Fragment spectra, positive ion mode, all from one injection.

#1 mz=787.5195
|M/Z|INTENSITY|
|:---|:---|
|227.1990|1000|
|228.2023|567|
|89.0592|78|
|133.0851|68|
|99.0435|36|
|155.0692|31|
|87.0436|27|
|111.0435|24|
Ion formula probably C38H76NO15+. The selected precursor is its M+1 isotope peak. (p = 0.73). Retention 125 s. Collision energy 27.

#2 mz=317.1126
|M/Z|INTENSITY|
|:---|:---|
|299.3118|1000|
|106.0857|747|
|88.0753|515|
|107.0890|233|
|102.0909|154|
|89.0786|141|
By mass alone: 106.0857 C4H12NO2+, 88.0753 C4H10NO+. Formula: undetermined. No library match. The spectrum may be mixed. Retention 127 s. Collision energy 27.

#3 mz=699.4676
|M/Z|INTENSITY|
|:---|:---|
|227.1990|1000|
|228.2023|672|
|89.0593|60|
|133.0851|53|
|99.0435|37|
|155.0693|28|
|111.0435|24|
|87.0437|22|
Ion C34H68NO13+, likely [M+NH4]+ of C34H64O13; structure open. The selected precursor is its M+1 isotope peak. (p = 0.72). Retention 131 s. Collision energy 27.

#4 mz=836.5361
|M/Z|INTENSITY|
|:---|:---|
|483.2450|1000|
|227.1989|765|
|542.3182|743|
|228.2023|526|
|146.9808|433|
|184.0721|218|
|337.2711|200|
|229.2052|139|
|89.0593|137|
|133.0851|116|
By mass alone: 89.0593 C4H9O2+. Formula: undetermined. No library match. Retention 133 s. Collision energy 27.

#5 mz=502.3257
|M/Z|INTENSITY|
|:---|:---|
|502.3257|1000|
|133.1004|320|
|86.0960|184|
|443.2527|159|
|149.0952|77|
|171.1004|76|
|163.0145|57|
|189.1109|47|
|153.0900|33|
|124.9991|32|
A weak lead: LPC 18:2, C26H50NO7P, [M+H-H2O]+. (p = 0.68). Retention 135 s. Collision energy 27.
Assigned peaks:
- m/z 86.0960 C5H12N+
- m/z 124.9991 C2H6O4P+
- m/z 133.1004 C10H13+
- m/z 149.0952 C10H13O+
- m/z 153.0900 C9H13O2+
- m/z 163.0145 C5H8O4P+
- m/z 171.1004 C9H15O3+
- m/z 443.2527 C23H40O6P+ (C3H9N lost)
- m/z 502.3257 precursor

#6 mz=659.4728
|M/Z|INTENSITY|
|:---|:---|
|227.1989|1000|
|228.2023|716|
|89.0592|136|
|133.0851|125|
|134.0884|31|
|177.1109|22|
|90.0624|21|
[M+NH4]+ of C32H64O12; a weak lead is CCCCCCCCCCCC(=O)OCCOCCOCCOCCOCCOCCOCCOCCOCCOCCO or something close to it. The selected precursor is its M+1 isotope peak. (p = 0.65). Retention 141 s. Collision energy 27.

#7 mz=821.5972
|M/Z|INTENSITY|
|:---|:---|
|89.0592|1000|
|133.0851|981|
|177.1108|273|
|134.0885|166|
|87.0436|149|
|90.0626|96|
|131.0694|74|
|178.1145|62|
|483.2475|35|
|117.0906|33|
By mass alone: 89.0592 C4H9O2+, 87.0436 C4H7O2+. Commonly read as 89.0592 (polyethylene glycol unit), though other structures fit. Formula: undetermined. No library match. Retention 169 s. Collision energy 27.

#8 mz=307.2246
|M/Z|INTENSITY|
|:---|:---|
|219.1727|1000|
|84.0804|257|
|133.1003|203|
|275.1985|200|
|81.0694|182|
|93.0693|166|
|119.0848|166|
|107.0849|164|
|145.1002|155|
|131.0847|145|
By mass alone: 145.1002 C11H13+, 133.1003 C10H13+, 131.0847 C10H11+, 119.0848 C9H11+, 107.0849 C8H11+, 93.0693 C7H9+, 84.0804 C5H10N+, 81.0694 C6H9+. Commonly read as 84.0804 (lysine or pipecolate immonium), though other structures fit. Formula: undetermined. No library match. Retention 170 s. Collision energy 27.

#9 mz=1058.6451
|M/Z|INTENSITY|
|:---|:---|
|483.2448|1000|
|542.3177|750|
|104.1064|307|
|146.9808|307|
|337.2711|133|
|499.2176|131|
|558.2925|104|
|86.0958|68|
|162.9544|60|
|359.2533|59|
By mass alone: 104.1064 C5H14NO+, 86.0958 C5H12N+. Commonly read as 104.1064 (choline), though other structures fit. Formula: undetermined. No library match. Retention 171 s. Collision energy 27.

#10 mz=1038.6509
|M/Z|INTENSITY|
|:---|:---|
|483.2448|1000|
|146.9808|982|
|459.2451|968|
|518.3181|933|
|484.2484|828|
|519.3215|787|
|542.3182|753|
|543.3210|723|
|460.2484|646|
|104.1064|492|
By mass alone: 104.1064 C5H14NO+. Commonly read as 104.1064 (choline), though other structures fit. Formula: undetermined. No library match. Retention 176 s. Collision energy 27.

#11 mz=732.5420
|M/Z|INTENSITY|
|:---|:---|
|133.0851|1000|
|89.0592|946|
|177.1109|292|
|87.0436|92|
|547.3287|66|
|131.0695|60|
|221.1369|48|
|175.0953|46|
[M+NH4]+ of C36H74O13; a weak lead is CCCCCCCCCCCCOCCOCCOCCOCCOCCOCCOCCOCCOCCOCCOCCOCCO or something close to it. Class: Organooxygen compounds. (p = 0.52). Retention 180 s. Collision energy 27.
Assigned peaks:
- m/z 87.0436 C4H7O2+
- m/z 89.0592 C4H9O2+
- m/z 131.0695 C6H11O3+
- m/z 133.0851 C6H13O3+
- m/z 175.0953 C8H15O4+
- m/z 177.1109 C8H17O4+
- m/z 221.1369 C10H21O5+
- m/z 547.3287 C24H51O13+ (C12H27N lost)
Chance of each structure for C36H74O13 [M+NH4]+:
- CCCCCCCCCCCCOCCOCCOCCOCCOCCOCCOCCOCCOCCOCCOCCOCCO, p=0.52
- something else, p=0.48

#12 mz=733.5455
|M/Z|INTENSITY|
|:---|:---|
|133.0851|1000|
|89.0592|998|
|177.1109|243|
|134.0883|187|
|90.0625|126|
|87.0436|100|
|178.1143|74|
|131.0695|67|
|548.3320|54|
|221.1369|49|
Ion C36H78NO13+, likely [M+NH4]+ of C36H74O13; structure open. Class: Organooxygen compounds. The selected precursor is its M+1 isotope peak. (p = 0.86). Retention 180 s. Collision energy 27.

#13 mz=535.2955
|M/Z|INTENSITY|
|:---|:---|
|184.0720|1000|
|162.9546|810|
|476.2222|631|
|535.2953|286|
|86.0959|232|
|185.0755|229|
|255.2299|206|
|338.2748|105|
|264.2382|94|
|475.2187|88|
Ion formula probably C24H50KNO7P+. The selected precursor is its M+1 isotope peak. (p = 0.51). Retention 181 s. Collision energy 27.

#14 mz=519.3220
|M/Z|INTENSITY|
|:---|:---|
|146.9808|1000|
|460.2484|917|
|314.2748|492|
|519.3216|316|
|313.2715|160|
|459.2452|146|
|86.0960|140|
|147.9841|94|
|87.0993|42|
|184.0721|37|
A weak lead: LPC 16:0, C24H50NO7P, [M+Na]+. The selected precursor is its M+1 isotope peak. (p = 0.51). Retention 181 s. Collision energy 27.

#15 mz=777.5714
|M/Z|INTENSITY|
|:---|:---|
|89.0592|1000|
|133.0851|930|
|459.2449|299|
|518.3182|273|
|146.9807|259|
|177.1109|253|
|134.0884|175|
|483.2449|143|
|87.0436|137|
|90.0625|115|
By mass alone: 89.0592 C4H9O2+, 87.0436 C4H7O2+. Commonly read as 89.0592 (polyethylene glycol unit), though other structures fit. Formula: undetermined. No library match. Retention 182 s. Collision energy 27.

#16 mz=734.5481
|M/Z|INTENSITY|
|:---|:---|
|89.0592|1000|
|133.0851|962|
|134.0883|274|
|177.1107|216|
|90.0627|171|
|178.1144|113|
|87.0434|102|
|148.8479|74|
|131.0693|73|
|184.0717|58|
By mass alone: 89.0592 C4H9O2+, 87.0434 C4H7O2+. Commonly read as 89.0592 (polyethylene glycol unit), though other structures fit. Formula: undetermined. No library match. Retention 183 s. Collision energy 27.

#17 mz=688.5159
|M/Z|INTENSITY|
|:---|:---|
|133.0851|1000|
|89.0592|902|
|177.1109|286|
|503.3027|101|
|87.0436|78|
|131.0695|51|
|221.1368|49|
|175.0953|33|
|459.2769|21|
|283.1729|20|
Ion C34H74NO12+, likely [M+NH4]+ of C34H70O12; structure open. (p = 0.89). Retention 185 s. Collision energy 27.
Assigned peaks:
- m/z 87.0436 C4H7O2+
- m/z 89.0592 C4H9O2+
- m/z 131.0695 C6H11O3+
- m/z 133.0851 C6H13O3+
- m/z 177.1109 C8H17O4+
- m/z 221.1368 C10H21O5+
- m/z 503.3027 C22H47O12+ (C12H27N lost)
Chance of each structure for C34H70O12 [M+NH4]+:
- CCCCCCCCCCCCOCCOCCOCCOCCOCCOCCOCCOCCOCCOCCOCCO, p=0.36
- CCCCCCCCCCC(C)OCCOCCOCCOCCOCCOCCOCCOCCOCCOCCOCCO (in silico), p=0.04
- something else, p=0.60

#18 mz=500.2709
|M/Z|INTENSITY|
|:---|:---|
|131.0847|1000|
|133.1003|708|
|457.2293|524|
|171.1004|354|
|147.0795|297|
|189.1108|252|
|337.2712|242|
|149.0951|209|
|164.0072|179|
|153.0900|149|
By mass alone: 133.1003 C10H13+, 131.0847 C10H11+. Formula: undetermined. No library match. The spectrum may be mixed. Retention 186 s. Collision energy 27.

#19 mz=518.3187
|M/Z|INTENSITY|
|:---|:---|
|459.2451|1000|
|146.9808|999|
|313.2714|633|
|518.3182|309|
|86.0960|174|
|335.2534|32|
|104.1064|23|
A weak lead: LPC 16:0, C24H50NO7P, [M+Na]+. (p = 0.64). Retention 186 s. Collision energy 27.
Assigned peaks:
- m/z 86.0960 C5H12N+
- m/z 146.9808 C2H5NaO4P+
- m/z 313.2714 C19H37O3+
- m/z 459.2451 C21H41NaO7P+ (C3H9N lost)
- m/z 518.3182 precursor

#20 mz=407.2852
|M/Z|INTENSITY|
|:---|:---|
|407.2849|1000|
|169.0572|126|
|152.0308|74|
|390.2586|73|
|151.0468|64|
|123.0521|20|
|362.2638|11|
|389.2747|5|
[M+Na]+ of C21H40N2O4; probably Gln-C16:0, CCCCCCCCCCCCCCCC(=O)NC(CCC(N)=O)C(=O)O or a near isomer. Class: Carboxylic acids and derivatives. (p = 0.79). Retention 187 s. Collision energy 27.
Assigned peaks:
- m/z 123.0521 C4H8N2NaO+
- m/z 151.0468 C5H8N2NaO2+
- m/z 152.0308 C5H7NNaO3+
- m/z 169.0572 C5H10N2NaO3+
- m/z 362.2638 C20H37NNaO3+ (CH3NO lost)
- m/z 389.2747 C21H38N2NaO3+ (H2O lost)
- m/z 390.2586 C21H37NNaO4+ (NH3 lost)
- m/z 407.2849 precursor
Chance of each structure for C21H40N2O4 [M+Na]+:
- Gln-C16:0, CCCCCCCCCCCCCCCC(=O)NC(CCC(N)=O)C(=O)O, p=0.79
- something else, p=0.21

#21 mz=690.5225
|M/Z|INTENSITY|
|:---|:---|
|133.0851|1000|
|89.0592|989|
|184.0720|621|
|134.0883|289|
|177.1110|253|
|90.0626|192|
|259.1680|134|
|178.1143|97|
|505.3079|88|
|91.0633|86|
By mass alone: 89.0592 C4H9O2+. Commonly read as 89.0592 (polyethylene glycol unit), though other structures fit. Formula: undetermined. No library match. Retention 188 s. Collision energy 27.

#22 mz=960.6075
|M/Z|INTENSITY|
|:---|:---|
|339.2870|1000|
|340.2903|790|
Ion formula probably C46H93N2O14P2+. The selected precursor is its M+1 isotope peak. (p = 0.77). Retention 200 s. Collision energy 27.

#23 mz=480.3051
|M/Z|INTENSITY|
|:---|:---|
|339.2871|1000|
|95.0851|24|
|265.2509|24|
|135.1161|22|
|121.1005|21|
Composition C23H47NO7P+; not identified further. Class: Glycerophospholipids. A better scan would help confirm this. (p = 0.95). Retention 204 s. Collision energy 27.
Assigned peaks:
- m/z 339.2871 C21H39O3+ (C2H8NO4P lost)

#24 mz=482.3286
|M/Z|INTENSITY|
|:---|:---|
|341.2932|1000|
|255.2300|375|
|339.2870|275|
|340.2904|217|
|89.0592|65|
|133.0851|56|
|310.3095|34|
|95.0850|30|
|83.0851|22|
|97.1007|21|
Ion formula probably C27H48NO4S+. This spectrum alone may not be enough to confirm it. The spectrum may be mixed. Retention 209 s. Collision energy 27.

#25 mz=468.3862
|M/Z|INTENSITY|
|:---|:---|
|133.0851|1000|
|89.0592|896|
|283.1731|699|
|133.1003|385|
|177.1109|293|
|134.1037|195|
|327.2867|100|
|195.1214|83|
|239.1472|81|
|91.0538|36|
Ion C24H54NO7+, likely [M+NH4]+ of C24H50O7; structure open. Class: Organooxygen compounds. (p = 0.82). Retention 210 s. Collision energy 27.
Assigned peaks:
- m/z 133.1003 C10H13+
- m/z 195.1214 C8H19O5+
- m/z 239.1472 C10H23O6+
- m/z 283.1731 C12H27O7+ (C12H27N lost)
Chance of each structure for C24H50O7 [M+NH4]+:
- Hexaethylene glycol monododecyl ether, CCCCCCCCCCCCOCCOCCOCCOCCOCCOCCO, p=0.38
- CCCCCCCCCCC(C)OCCOCCOCCOCCOCCOCCO (in silico), p=0.05
- something else, p=0.57

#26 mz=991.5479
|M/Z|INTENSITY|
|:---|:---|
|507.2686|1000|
[2M+Na]+ of C29H40O6; best candidate, uncertain: CCCc1ccc(C2OC(C(O)CO)C3OC(c4ccc(CCC)cc4)OC(CCC)C3O2)cc1. Another ion of the same compound would help confirm this. (p = 0.59). Retention 212 s. Collision energy 27.

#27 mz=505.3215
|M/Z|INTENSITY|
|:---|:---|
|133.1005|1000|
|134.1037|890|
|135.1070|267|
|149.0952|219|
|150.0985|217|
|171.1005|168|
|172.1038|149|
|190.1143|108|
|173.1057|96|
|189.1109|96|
By mass alone: 173.1057 C11H13N2+, 133.1005 C10H13+. Formula: undetermined. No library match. Retention 221 s. Collision energy 27.

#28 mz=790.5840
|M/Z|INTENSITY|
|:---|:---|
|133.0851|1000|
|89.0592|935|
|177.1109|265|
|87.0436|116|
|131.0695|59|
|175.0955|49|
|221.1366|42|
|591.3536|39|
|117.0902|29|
Ion C39H84NO14+, likely [M+NH4]+ of C39H80O14; structure open. Class: Organooxygen compounds. (p = 0.77). Retention 221 s. Collision energy 27.
Assigned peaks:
- m/z 87.0436 C4H7O2+
- m/z 89.0592 C4H9O2+
- m/z 131.0695 C6H11O3+
- m/z 133.0851 C6H13O3+
- m/z 175.0955 C8H15O4+
- m/z 177.1109 C8H17O4+
- m/z 221.1366 C10H21O5+
Chance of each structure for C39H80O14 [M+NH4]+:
- CCCCCCCCCCCCCOCCOCCOCCOCCOCCOCCOCCOCCOCCOCCOCCOCCOCCO, p=0.30
- CCCCCCCCCCCC(C)OCCOCCOCCOCCOCCOCCOCCOCCOCCOCCOCCOCCOCCO (in silico), p=0.04
- CC(C)CCCCCCCCCCOCCOCCOCCOCCOCCOCCOCCOCCOCCOCCOCCOCCOCCO, p=0.04
- something else, p=0.62

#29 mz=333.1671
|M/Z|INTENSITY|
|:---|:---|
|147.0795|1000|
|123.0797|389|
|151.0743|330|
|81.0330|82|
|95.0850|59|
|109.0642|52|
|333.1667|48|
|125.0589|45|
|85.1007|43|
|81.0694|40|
By mass alone: 95.0850 C7H11+. Candidate ion formulas, none certain: C14H25N2O7+, score 0.10; C17H26NaO5+, score 0.08. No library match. Retention 222 s. Collision energy 27.

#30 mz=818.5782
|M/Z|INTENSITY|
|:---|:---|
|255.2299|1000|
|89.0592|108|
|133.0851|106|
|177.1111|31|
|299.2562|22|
[M+NH4]+ of C40H80O15; probably CCCCCCCCCCCCCC(=O)OCCOCCOCCOCCOCCOCCOCCOCCOCCOCCOCCOCCOCCO or a near isomer. Class: Fatty Acyls. (p = 0.77). Retention 225 s. Collision energy 27.
Assigned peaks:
- m/z 89.0592 C4H9O2+
- m/z 133.0851 C6H13O3+
- m/z 255.2299 C16H31O2+
Chance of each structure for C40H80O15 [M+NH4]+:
- CCCCCCCCCCCCCC(=O)OCCOCCOCCOCCOCCOCCOCCOCCOCCOCCOCCOCCOCCO, p=0.77
- something else, p=0.23

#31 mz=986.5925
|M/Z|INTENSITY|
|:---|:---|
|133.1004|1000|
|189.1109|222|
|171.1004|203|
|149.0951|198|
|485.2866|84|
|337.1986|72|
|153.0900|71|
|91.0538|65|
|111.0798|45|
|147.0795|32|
[2M+NH4]+ of C29H40O6; best candidate, uncertain: CCCc1ccc(C2OC(C(O)CO)C3OC(c4ccc(CCC)cc4)OC(CCC)C3O2)cc1. Another ion of the same compound would help confirm this. (p = 0.54). Retention 225 s. Collision energy 27.
Assigned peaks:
- m/z 91.0538 C7H7+
- m/z 111.0798 C7H11O+
- m/z 133.1004 C10H13+
- m/z 149.0951 C10H13O+
- m/z 153.0900 C9H13O2+
- m/z 171.1004 C9H15O3+
- m/z 189.1109 C9H17O4+
- m/z 337.1986 C19H29O5+
- m/z 485.2866 C29H41O6+

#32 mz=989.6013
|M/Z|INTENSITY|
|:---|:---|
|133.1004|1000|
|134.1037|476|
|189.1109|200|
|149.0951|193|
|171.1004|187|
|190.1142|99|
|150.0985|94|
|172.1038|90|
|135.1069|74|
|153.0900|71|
By mass alone: 133.1004 C10H13+. Formula: undetermined. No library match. Retention 226 s. Collision energy 27.

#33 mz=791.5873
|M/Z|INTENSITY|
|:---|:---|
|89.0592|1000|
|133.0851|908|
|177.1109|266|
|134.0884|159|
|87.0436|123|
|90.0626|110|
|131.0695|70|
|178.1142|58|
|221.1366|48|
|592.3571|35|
Ion formula probably C39H84NO14+. The selected precursor is its M+1 isotope peak. (p = 0.73). Retention 228 s. Collision energy 27.

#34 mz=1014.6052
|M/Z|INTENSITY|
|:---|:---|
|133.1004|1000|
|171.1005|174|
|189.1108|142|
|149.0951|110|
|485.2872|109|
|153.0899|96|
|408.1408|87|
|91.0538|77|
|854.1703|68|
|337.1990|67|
By mass alone: 133.1004 C10H13+, 91.0538 C7H7+. Formula: undetermined. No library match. Retention 245 s. Collision energy 27.

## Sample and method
Source: Helicoverpa armigera
Acquired on: Thermo Fusion Tribrid Orbitrap
Medium: artificial diet
Treatment: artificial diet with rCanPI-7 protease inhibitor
Method: positive mode
Material: whole larvae
Time: late response (48 h)
Sample: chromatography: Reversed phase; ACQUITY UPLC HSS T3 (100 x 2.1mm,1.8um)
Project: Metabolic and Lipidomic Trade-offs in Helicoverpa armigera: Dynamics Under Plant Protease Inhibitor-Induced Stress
